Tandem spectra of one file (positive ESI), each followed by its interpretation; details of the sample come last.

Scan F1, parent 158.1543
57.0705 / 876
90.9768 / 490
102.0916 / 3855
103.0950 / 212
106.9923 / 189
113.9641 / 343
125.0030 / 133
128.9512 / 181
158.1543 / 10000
Best ion formula, uncertain: C9H20NO+. This spectrum alone may not be enough to confirm it. Estimated probability 0.84. Elutes at 230 s.
Peak formulas, by exact mass: m/z 158.1543 C9H20NO+ (precursor); m/z 102.0916 C5H12NO+; m/z 57.0705 C4H9+

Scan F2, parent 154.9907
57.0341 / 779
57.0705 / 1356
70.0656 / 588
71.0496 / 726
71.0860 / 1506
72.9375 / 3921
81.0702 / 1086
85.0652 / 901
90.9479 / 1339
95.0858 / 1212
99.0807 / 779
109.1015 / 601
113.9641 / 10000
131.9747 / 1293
Probably not a sample metabolite as such: iron adduct ion, FeC4H7N2O+. Estimated probability 0.96. Elutes at 207 s.

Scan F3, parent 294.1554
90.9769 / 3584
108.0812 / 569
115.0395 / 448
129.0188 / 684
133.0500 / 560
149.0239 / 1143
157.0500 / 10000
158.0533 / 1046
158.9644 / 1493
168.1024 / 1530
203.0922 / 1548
[M+NH4]+ of C12H20O7, probably Triethyl citrate, CCOC(=O)CC(O)(CC(=O)OCC)C(=O)OCC. Class: Carboxylic acids and derivatives. Estimated probability 0.86. Elutes at 213 s.
Ranked candidates for C12H20O7 [M+NH4]+: 0.86 Triethyl citrate, CCOC(=O)CC(O)(CC(=O)OCC)C(=O)OCC; 0.14 none of these
Peak formulas, by exact mass: m/z 203.0922 C9H15O5+; m/z 168.1024 C9H14NO2+; m/z 157.0500 C7H9O4+; m/z 149.0239 C8H5O3+; m/z 133.0500 C5H9O4+; m/z 129.0188 C5H5O4+; m/z 115.0395 C5H7O3+

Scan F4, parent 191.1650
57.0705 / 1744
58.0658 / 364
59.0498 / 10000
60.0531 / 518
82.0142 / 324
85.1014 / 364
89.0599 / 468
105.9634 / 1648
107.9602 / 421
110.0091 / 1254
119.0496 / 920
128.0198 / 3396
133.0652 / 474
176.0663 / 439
Likely formula C10H22O3 ([M+H]+, ion C10H23O3+). Class: Organooxygen compounds. Estimated probability 0.88. Elutes at 206 s.
Ranked candidates for C10H22O3 [M+H]+: 0.27 1-(1-butoxypropan-2-yloxy)propan-2-ol, CCCCOCC(C)OCC(C)O; 0.05 2-(2-butoxypropoxy)propan-1-ol, CCCCOC(C)COC(C)CO; 0.03 3-(3-butoxypropoxy)propan-1-ol, CCCCOCCCOCCCO (in silico); 0.03 1-(2-butoxypropoxy)propan-2-ol, CCCCOC(C)COCC(C)O; 0.62 none of these
Peak formulas, by exact mass: m/z 89.0599 C4H9O2+; m/z 59.0498 C3H7O+; m/z 57.0705 C4H9+

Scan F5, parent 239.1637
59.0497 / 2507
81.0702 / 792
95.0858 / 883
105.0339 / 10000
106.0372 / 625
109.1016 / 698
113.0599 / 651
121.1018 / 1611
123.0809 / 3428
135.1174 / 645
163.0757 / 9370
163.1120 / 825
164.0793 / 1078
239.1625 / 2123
Likely formula C14H22O3 ([M+H]+, ion C14H23O3+). Estimated probability 0.80. Elutes at 215 s.
Peak formulas, by exact mass: m/z 239.1625 C14H23O3+ (precursor); m/z 163.1120 C11H15O+; m/z 135.1174 C10H15+; m/z 123.0809 C8H11O+; m/z 121.1018 C9H13+; m/z 113.0599 C6H9O2+; m/z 109.1016 C8H13+; m/z 105.0339 C7H5O+; m/z 95.0858 C7H11+; m/z 81.0702 C6H9+; m/z 59.0497 C3H7O+

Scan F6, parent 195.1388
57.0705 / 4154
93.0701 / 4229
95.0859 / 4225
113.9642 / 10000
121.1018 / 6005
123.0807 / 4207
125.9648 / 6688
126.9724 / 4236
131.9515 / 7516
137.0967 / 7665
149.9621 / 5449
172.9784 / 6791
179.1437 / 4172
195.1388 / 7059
Low-mass fragments fit 137.0967 C9H13O+, 123.0807 C8H11O+, 121.1018 C9H13+, 95.0859 C7H11+, 93.0701 C7H9+, 57.0705 C4H9+. Elutes at 211 s.

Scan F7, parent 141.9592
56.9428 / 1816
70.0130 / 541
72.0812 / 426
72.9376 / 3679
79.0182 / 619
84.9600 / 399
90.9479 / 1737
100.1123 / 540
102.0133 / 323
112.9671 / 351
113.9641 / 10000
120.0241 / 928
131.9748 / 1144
Likely inorganic or metal-containing ion. Estimated probability 0.80. Elutes at 206 s.

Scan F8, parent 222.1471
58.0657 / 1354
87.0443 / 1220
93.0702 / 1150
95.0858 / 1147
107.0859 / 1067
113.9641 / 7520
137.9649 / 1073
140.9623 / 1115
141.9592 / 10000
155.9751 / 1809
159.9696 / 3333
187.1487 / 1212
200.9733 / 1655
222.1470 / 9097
Likely inorganic or metal-containing ion. A better scan would help confirm this. Estimated probability 0.78. Elutes at 205 s.

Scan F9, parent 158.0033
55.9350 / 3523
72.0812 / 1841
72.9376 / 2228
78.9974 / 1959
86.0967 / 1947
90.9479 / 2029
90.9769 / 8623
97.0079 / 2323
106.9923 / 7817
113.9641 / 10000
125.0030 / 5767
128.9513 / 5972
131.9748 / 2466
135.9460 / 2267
No confident match or formula. Elutes at 198 s.

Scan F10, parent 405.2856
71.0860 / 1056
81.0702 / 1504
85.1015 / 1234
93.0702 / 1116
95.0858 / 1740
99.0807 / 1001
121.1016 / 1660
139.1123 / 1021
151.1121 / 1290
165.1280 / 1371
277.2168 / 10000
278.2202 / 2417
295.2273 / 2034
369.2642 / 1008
Tentatively the lipid MG 18:1;O3 (C21H40O7, [M+H]+). Estimated probability 0.53. Elutes at 232 s.
Peak formulas, by exact mass: m/z 369.2642 C21H37O5+; m/z 295.2273 C18H31O3+; m/z 277.2168 C18H29O2+; m/z 165.1280 C11H17O+; m/z 151.1121 C10H15O+; m/z 139.1123 C9H15O+; m/z 121.1016 C9H13+; m/z 99.0807 C6H11O+; m/z 95.0858 C7H11+; m/z 93.0702 C7H9+; m/z 85.1015 C6H13+; m/z 81.0702 C6H9+; m/z 71.0860 C5H11+

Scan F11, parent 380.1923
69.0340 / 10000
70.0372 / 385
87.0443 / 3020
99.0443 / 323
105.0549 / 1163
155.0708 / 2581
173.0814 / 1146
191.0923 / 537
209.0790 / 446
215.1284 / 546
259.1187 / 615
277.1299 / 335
[M+NH4]+ of C16H26O9, probably CC(O)CC(=O)OC(C)CC(=O)OC(C)CC(=O)OC(C)CC(=O)O. Class: Carboxylic acids and derivatives. Estimated probability 0.77. Elutes at 201 s.
Ranked candidates for C16H26O9 [M+NH4]+: 0.77 CC(O)CC(=O)OC(C)CC(=O)OC(C)CC(=O)OC(C)CC(=O)O; 0.23 none of these
Peak formulas, by exact mass: m/z 259.1187 C12H19O6+; m/z 215.1284 C11H19O4+; m/z 191.0923 C8H15O5+; m/z 173.0814 C8H13O4+; m/z 155.0708 C8H11O3+; m/z 105.0549 C4H9O3+; m/z 87.0443 C4H7O2+; m/z 69.0340 C4H5O+

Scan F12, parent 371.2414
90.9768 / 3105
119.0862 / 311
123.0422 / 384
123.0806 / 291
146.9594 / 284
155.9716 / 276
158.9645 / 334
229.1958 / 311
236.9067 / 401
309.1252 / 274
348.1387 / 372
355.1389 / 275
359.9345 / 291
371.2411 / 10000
Ion formula C18H36NaO6+; adduct and structure open. This ion alone may not settle the call. Elutes at 218 s.

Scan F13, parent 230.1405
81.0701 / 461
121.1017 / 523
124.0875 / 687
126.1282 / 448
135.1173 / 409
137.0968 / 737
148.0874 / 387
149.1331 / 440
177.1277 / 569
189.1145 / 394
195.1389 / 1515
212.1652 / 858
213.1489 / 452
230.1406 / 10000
Ion formula C12H16N5+; adduct and structure open. A better scan would help confirm this. Elutes at 214 s.

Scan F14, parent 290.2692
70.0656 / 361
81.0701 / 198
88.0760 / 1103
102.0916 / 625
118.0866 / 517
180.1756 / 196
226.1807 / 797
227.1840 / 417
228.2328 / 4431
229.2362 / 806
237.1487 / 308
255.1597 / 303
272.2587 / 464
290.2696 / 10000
Best ion formula, uncertain: C16H36NO3+. Estimated probability 0.86. Elutes at 229 s.
Peak formulas, by exact mass: m/z 290.2696 C16H36NO3+ (precursor); m/z 272.2587 C16H34NO2+; m/z 228.2328 C14H30NO+; m/z 118.0866 C5H12NO2+; m/z 102.0916 C5H12NO+; m/z 88.0760 C4H10NO+; m/z 81.0701 C6H9+; m/z 70.0656 C4H8N+

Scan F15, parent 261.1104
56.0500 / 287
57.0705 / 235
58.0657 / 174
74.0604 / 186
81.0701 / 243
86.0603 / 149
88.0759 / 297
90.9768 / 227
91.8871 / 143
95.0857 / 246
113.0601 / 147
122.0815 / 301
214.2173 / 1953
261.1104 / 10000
Ion formula C13H18NaO4+; adduct and structure open. This ion alone may not settle the call. Elutes at 231 s.

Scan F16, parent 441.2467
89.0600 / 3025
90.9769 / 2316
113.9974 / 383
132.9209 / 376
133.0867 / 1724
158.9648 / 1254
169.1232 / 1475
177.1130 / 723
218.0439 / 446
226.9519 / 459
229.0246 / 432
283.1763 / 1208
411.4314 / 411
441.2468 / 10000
Low-mass fragments fit 169.1232 C10H17O2+, 133.0867 C6H13O3+, 89.0600 C4H9O2+. Elutes at 199 s.

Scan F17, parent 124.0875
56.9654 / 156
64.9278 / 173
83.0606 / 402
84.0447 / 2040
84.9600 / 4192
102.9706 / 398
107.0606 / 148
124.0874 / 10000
Best ion formula, uncertain: C6H10N3+. Possibly formed in the source. Elutes at 218 s.

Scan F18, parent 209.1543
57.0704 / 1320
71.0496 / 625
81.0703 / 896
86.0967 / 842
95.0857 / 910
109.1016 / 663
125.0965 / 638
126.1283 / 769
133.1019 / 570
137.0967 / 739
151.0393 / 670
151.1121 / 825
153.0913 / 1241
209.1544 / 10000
Losses from the precursor: C4H8 to 153.0913. Low-mass fragments fit 151.1121 C10H15O+, 137.0967 C9H13O+, 133.1019 C10H13+, 125.0965 C8H13O+, 109.1016 C8H13+, 95.0857 C7H11+, 86.0967 C5H12N+, 81.0703 C6H9+, 71.0496 C4H7O+, 57.0704 C4H9+. Elutes at 220 s.

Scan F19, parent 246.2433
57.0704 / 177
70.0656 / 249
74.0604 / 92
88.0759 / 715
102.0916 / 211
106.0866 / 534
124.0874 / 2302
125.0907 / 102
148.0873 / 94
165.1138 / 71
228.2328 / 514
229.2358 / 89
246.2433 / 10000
Ion formula C14H32NO2+; adduct and structure open. Elutes at 232 s.

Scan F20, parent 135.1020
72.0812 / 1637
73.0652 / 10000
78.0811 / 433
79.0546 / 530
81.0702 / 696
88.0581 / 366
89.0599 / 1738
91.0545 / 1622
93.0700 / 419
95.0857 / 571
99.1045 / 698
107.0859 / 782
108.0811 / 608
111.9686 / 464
[M+H]+ of C6H14O3, probably 2-(2-Ethoxyethoxy)ethanol, CCOCCOCCO. Class: Organooxygen compounds. A better scan would help confirm this. Estimated probability 0.77. Elutes at 219 s.
Ranked candidates for C6H14O3 [M+H]+: 0.77 2-(2-Ethoxyethoxy)ethanol, CCOCCOCCO; 0.23 none of these
Peak formulas, by exact mass: m/z 89.0599 C4H9O2+; m/z 81.0702 C6H9+; m/z 73.0652 C4H9O+

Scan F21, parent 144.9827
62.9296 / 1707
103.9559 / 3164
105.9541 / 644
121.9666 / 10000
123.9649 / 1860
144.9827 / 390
Likely inorganic or metal-containing ion. Estimated probability 0.80. Elutes at 197 s.

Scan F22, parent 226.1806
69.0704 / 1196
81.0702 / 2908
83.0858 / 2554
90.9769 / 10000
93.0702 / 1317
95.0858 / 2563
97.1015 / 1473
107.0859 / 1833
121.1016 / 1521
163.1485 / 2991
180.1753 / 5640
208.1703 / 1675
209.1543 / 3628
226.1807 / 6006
Best ion formula, uncertain: C13H24NO2+. Estimated probability 0.88. Elutes at 227 s.
Peak formulas, by exact mass: m/z 226.1807 C13H24NO2+ (precursor); m/z 209.1543 C13H21O2+; m/z 208.1703 C13H22NO+; m/z 180.1753 C12H22N+; m/z 163.1485 C12H19+; m/z 121.1016 C9H13+; m/z 107.0859 C8H11+; m/z 97.1015 C7H13+; m/z 95.0858 C7H11+; m/z 93.0702 C7H9+; m/z 83.0858 C6H11+; m/z 81.0702 C6H9+; m/z 69.0704 C5H9+

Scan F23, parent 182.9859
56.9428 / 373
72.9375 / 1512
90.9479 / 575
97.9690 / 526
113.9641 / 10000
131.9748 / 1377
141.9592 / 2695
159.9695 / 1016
Likely inorganic or metal-containing ion. Estimated probability 0.80. Elutes at 210 s.

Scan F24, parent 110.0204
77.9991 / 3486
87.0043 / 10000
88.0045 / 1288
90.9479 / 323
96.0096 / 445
Probably not a sample metabolite as such: magnesium adduct ion, MgC2H4N3O+. A better scan would help confirm this. Estimated probability 0.89. Elutes at 210 s.

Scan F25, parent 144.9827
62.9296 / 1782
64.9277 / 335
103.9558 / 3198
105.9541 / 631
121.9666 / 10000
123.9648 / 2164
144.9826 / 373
Likely inorganic or metal-containing ion. Estimated probability 0.80. Elutes at 218 s.

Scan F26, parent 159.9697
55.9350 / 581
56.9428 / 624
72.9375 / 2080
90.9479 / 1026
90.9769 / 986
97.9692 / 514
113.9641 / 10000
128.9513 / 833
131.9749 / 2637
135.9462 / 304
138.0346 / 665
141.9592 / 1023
Likely inorganic or metal-containing ion. Estimated probability 0.80. Elutes at 204 s.

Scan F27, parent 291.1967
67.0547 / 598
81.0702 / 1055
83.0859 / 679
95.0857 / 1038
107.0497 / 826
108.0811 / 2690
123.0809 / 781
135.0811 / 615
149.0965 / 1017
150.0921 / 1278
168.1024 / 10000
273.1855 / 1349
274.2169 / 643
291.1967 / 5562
Ion formula C18H27O3+; adduct and structure open. Much of the strong signal is not assigned to this ion. Elutes at 211 s.

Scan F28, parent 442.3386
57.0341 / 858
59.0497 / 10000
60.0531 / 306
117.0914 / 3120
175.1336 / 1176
[M+NH4]+ of C21H44O8, probably PPG (7), CC(O)COC(C)COC(C)COC(C)COC(C)COC(C)COC(C)CO. Class: Organooxygen compounds. Estimated probability 0.86. Elutes at 221 s.
Ranked candidates for C21H44O8 [M+NH4]+: 0.86 PPG (7), CC(O)COC(C)COC(C)COC(C)COC(C)COC(C)COC(C)CO; 0.03 CC(O)COCC(C)OCC(C)OCC(C)OCC(C)OCC(C)OCC(C)O; 0.11 none of these
Peak formulas, by exact mass: m/z 175.1336 C9H19O3+; m/z 117.0914 C6H13O2+; m/z 59.0497 C3H7O+; m/z 57.0341 C3H5O+

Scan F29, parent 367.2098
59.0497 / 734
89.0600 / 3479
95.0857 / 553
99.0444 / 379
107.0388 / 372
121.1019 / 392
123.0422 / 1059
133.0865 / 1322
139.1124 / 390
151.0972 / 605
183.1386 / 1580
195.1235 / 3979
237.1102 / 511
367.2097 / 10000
Likely formula C18H32O6 ([M+Na]+, ion C18H32NaO6+). A better scan would help confirm this. Estimated probability 0.78. Elutes at 207 s.
Peak formulas, by exact mass: m/z 367.2097 C18H32NaO6+ (precursor); m/z 237.1102 C11H18NaO4+; m/z 195.1235 C8H19O5+; m/z 183.1386 C11H19O2+; m/z 151.0972 C6H15O4+; m/z 139.1124 C9H15O+; m/z 133.0865 C6H13O3+; m/z 123.0422 C5H8NaO2+; m/z 121.1019 C9H13+; m/z 99.0444 C5H7O2+; m/z 95.0857 C7H11+; m/z 89.0600 C4H9O2+; m/z 59.0497 C3H7O+

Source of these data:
Acquired on: Q Exactive
Sample: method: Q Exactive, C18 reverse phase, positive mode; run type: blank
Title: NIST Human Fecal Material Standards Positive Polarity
